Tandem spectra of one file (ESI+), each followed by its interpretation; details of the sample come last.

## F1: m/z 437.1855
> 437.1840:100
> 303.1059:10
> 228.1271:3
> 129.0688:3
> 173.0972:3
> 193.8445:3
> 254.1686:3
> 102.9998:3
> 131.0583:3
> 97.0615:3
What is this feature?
No confident match or formula. tR 4.5 min.

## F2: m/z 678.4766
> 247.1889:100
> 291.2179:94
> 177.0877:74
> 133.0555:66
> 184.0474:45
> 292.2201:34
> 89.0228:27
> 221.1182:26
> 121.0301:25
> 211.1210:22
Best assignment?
Fragments with one fitting formula: 89.0228 C3H5O3+. tR 5.4 min.

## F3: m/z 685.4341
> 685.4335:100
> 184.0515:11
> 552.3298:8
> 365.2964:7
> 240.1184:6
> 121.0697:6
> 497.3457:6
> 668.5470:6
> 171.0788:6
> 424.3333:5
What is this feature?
Tentative composition C42H63NaO4P+. Another ion of the same compound would help confirm this. tR 6.5 min.

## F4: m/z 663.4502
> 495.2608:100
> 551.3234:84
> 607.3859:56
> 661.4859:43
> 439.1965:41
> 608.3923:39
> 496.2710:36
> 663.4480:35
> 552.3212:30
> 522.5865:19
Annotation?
Composition C42H64O4P+; not identified further. This scan alone may not settle the call. Much of the strong signal is not assigned to this ion. tR 6.6 min.

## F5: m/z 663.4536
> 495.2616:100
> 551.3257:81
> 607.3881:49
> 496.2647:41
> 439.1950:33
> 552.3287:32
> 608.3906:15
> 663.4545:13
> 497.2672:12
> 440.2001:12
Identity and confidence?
Composition C42H64O4P+; not identified further. This scan alone may not settle the call. tR 6.8 min.

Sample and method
Organism or sample type: Homo sapiens
Mass spectrometer: maXis
Preparation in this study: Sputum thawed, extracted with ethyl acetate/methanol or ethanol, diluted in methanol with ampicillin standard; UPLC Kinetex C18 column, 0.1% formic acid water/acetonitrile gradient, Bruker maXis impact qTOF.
Material: sputum
Method: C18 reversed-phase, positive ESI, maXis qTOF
Project: Cross Sectional CF Sputum Samples
Tags: cystic fibrosis, sputum
Repository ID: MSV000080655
